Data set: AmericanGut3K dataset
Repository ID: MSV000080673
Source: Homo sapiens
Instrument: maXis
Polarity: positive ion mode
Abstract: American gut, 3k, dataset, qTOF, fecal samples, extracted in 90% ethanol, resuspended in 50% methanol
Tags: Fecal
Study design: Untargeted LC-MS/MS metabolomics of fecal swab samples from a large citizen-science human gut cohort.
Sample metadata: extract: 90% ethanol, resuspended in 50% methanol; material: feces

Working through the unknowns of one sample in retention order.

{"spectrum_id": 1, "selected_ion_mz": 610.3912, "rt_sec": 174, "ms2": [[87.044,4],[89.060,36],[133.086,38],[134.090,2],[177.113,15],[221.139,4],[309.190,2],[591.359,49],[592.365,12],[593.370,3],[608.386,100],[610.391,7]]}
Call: Fragments with one fitting formula: 89.060 C4H9O2+. Commonly read as 89.060 (polyethylene glycol unit), though other structures fit.

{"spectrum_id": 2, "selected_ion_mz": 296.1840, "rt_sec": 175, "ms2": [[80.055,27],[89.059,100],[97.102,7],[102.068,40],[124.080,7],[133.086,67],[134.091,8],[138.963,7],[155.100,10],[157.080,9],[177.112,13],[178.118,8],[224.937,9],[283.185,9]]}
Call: Best ion formula, uncertain: C16H26NO4+. This scan alone may not settle the call. Confidence 0.62.

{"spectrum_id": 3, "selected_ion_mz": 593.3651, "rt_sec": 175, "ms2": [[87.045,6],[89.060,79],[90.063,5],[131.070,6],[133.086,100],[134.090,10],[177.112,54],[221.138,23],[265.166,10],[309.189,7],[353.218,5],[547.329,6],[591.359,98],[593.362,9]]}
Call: Fragments with one fitting formula: 131.070 C6H11O3+, 89.060 C4H9O2+, 87.045 C4H7O2+. Commonly read as 89.060 (polyethylene glycol unit), though other structures fit.

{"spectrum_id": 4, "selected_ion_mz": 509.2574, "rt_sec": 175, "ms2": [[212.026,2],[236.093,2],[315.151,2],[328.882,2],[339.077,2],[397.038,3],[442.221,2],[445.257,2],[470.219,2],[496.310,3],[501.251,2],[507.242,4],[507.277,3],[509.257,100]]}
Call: Best ion formula, uncertain: C21H42NaO12+. This ion alone may not settle the call.

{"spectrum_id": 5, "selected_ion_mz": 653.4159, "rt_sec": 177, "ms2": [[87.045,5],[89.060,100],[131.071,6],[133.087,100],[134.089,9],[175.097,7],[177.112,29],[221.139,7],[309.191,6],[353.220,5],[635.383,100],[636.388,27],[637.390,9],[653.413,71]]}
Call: Fragments with one fitting formula: 131.071 C6H11O3+, 89.060 C4H9O2+. Commonly read as 89.060 (polyethylene glycol unit), though other structures fit.

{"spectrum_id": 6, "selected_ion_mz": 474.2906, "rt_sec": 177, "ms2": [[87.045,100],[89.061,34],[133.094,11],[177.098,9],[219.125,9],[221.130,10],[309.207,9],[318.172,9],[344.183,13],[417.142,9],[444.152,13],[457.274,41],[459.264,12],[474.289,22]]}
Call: Best ion formula, uncertain: C20H44NO11+. This ion alone may not settle the call.

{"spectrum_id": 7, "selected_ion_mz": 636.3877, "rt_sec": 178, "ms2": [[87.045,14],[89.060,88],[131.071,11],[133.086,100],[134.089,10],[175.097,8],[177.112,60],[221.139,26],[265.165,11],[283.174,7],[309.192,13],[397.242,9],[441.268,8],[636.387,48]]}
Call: Fragments with one fitting formula: 131.071 C6H11O3+, 89.060 C4H9O2+, 87.045 C4H7O2+. Commonly read as 89.060 (polyethylene glycol unit), though other structures fit.

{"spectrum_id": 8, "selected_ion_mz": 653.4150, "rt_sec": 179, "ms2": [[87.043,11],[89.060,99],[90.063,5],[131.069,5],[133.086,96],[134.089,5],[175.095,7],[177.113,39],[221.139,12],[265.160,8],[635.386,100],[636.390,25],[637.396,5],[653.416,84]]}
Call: Fragments with one fitting formula: 89.060 C4H9O2+, 87.043 C4H7O2+. Commonly read as 89.060 (polyethylene glycol unit), though other structures fit.

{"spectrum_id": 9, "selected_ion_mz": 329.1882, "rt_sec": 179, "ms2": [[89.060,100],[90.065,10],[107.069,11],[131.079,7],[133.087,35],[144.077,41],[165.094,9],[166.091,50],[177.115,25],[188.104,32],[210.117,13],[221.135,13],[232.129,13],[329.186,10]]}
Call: Fragments with one fitting formula: 107.069 C4H11O3+, 89.060 C4H9O2+. Commonly read as 89.060 (polyethylene glycol unit), though other structures fit.

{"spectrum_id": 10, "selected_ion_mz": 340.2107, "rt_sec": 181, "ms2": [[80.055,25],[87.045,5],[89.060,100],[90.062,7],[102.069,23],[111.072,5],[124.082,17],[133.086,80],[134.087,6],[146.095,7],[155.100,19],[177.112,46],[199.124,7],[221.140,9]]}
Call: Fragments with one fitting formula: 89.060 C4H9O2+, 87.045 C4H7O2+. Commonly read as 89.060 (polyethylene glycol unit), though other structures fit. Candidate ion formulas, none certain: C18H30NO5+, score 0.31.

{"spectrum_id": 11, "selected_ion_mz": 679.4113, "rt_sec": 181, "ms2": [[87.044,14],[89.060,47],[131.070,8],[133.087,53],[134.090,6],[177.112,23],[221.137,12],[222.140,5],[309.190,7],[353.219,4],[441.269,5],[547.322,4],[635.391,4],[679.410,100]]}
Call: The ion is C30H63O16+. Confidence 0.98.

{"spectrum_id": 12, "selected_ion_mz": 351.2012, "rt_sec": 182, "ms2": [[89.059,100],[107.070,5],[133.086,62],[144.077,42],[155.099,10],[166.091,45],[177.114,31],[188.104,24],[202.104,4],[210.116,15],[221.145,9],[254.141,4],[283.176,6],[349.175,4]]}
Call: C16H31O8+; most likely C16H30O8 as [M+H]+. No structure assigned. This scan alone may not settle the call. Confidence 0.72.

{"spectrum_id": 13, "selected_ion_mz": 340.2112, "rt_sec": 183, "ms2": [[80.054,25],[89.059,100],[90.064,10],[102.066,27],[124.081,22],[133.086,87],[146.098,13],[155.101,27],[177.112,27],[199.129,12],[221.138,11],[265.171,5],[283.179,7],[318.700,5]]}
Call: Fragments with one fitting formula: 89.059 C4H9O2+. Commonly read as 89.059 (polyethylene glycol unit), though other structures fit. Candidate ion formulas, none certain: C18H30NO5+, score 0.26.

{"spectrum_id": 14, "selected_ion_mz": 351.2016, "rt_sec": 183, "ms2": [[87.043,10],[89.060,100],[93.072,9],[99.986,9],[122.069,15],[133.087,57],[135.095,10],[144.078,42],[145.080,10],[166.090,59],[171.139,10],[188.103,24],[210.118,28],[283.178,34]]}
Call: Best ion formula, uncertain: C16H31O8+. This scan alone may not settle the call.

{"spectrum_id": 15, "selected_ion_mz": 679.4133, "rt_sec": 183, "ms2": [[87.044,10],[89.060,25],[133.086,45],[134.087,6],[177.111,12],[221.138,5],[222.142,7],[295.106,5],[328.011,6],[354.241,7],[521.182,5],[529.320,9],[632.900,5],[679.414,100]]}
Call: [M+H]+ of C30H62O16, probably HO-PEG15-OH, OCCOCCOCCOCCOCCOCCOCCOCCOCCOCCOCCOCCOCCOCCOCCO. Confidence 0.80.
Ranked candidates for C30H62O16 [M+H]+: HO-PEG15-OH, OCCOCCOCCOCCOCCOCCOCCOCCOCCOCCOCCOCCOCCOCCOCCO, p=0.80; none of these, p=0.20

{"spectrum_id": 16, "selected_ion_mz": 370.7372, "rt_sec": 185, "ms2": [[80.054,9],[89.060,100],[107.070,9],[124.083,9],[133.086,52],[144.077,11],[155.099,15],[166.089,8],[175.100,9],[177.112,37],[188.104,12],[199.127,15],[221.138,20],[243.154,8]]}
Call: Fragments with one fitting formula: 107.070 C4H11O3+, 89.060 C4H9O2+. Commonly read as 89.060 (polyethylene glycol unit), though other structures fit.

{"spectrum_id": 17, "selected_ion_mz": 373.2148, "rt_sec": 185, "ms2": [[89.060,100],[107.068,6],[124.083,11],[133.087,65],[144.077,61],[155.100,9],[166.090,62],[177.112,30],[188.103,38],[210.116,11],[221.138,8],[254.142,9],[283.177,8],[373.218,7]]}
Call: Reads as magnesium adduct ion (MgC11H33N4O8+). Confidence 0.58.

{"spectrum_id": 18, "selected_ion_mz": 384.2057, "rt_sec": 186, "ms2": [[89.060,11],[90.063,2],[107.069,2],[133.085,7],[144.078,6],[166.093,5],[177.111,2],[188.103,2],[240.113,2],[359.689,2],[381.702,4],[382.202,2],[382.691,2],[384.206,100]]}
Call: Fragments with one fitting formula: 107.069 C4H11O3+, 89.060 C4H9O2+. Commonly read as 89.060 (polyethylene glycol unit), though other structures fit.

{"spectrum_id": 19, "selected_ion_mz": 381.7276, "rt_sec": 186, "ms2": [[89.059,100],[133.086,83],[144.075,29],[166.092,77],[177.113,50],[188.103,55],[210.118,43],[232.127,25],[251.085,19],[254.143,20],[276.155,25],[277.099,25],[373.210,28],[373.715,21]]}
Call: Fragments with one fitting formula: 89.059 C4H9O2+. Commonly read as 89.059 (polyethylene glycol unit), though other structures fit.

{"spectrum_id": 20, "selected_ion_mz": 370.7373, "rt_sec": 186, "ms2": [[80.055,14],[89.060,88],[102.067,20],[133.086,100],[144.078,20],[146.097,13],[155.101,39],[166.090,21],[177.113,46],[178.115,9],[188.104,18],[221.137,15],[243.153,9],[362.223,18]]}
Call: Fragments with one fitting formula: 146.097 C10H12N+, 89.060 C4H9O2+. Commonly read as 89.060 (polyethylene glycol unit), though other structures fit.

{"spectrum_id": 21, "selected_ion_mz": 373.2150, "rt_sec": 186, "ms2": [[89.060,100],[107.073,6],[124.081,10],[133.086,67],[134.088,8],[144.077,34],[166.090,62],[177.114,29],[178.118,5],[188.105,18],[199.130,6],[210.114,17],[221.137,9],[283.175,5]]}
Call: Reads as magnesium adduct ion (MgC11H33N4O8+). Confidence 0.58.

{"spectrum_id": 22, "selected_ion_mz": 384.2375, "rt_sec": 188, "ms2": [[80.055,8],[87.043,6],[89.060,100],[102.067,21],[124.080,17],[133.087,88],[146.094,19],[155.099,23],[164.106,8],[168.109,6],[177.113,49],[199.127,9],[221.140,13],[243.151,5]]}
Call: Best ion formula, uncertain: C20H34NO6+. This scan alone may not settle the call.

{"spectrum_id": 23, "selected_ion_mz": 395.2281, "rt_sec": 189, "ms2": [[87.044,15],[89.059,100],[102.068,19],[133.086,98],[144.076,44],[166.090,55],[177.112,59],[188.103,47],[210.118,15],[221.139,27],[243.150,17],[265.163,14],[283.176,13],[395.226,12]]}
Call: Best ion formula, uncertain: C18H35O9+. This ion alone may not settle the call. Confidence 0.81.

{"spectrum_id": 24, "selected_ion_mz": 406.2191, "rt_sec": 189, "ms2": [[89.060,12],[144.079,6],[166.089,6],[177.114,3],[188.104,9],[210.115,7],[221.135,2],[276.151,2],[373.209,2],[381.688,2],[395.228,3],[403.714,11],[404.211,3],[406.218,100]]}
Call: Reads as magnesium adduct ion (MgC16H35N4O4Cl+). Confidence 0.51.

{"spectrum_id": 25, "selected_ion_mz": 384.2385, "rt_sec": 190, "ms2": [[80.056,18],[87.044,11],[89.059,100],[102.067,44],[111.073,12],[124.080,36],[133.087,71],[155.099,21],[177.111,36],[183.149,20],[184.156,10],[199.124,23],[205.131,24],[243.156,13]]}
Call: Best ion formula, uncertain: C20H34NO6+. This scan alone may not settle the call. Confidence 0.77.

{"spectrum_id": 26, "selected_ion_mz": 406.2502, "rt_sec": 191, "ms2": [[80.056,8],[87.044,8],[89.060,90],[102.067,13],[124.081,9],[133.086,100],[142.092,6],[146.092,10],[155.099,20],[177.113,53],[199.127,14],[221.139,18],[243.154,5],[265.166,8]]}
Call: Fragments with one fitting formula: 89.060 C4H9O2+, 87.044 C4H7O2+. Commonly read as 89.060 (polyethylene glycol unit), though other structures fit.

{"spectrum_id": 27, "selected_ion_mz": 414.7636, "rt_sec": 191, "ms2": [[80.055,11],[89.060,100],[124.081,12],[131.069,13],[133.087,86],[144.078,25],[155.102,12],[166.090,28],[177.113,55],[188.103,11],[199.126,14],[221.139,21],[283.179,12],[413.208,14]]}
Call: Fragments with one fitting formula: 89.060 C4H9O2+. Commonly read as 89.060 (polyethylene glycol unit), though other structures fit.

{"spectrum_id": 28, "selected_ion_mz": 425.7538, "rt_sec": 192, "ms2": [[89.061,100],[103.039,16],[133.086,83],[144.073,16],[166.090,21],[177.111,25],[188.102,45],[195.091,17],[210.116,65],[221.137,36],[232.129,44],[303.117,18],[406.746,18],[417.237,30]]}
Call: Fragments with one fitting formula: 103.039 C4H7O3+.

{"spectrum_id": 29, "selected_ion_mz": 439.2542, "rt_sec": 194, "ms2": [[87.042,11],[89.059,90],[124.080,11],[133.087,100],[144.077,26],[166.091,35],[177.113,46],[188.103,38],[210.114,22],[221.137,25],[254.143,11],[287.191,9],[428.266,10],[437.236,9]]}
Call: Best ion formula, uncertain: C20H39O10+. This ion alone may not settle the call.
